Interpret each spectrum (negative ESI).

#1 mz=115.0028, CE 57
63.995:5 71.013:100[C3H3O2- (CO2 lost)] 85.250:5 115.002:12[C4H3O4- precursor]
-> Composition C4H3O4-; not identified further. A better scan would help confirm this. Confidence 0.98. tR 34 s.

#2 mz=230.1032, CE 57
57.920:13 80.964:14 97.930:16 113.926:16 114.093:12[C6H12NO-] 142.065:100 142.086:68[C7H12NO2- (C3H4O3 lost)] 168.082:13 168.102:57[C9H14NO2- (CH2O3 lost)] 186.076:26[C8H12NO4- (C2H4O lost)] 186.113:40[C9H16NO3- (CO2 lost)] 196.165:14 216.239:12 230.103:24[C10H16NO5- precursor]
-> Likely formula C10H17NO5 ([M-H]-, ion C10H16NO5-). Confidence 0.72. tR 34 s.

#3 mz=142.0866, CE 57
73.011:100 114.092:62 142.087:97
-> Best ion formula, uncertain: C7H12NO2-. May be an in-source fragment. tR 34 s.

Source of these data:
Acquired on: Thermo Q Exactive HF hybrid Orbitrap
Study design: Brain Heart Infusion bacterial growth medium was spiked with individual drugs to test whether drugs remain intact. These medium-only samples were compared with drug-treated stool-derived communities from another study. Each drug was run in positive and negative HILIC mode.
Material: bacterial growth medium
Medium: Brain Heart Infusion
Dose: 20 µM
Run type: medium control
Treatment: Dofetilide
Project: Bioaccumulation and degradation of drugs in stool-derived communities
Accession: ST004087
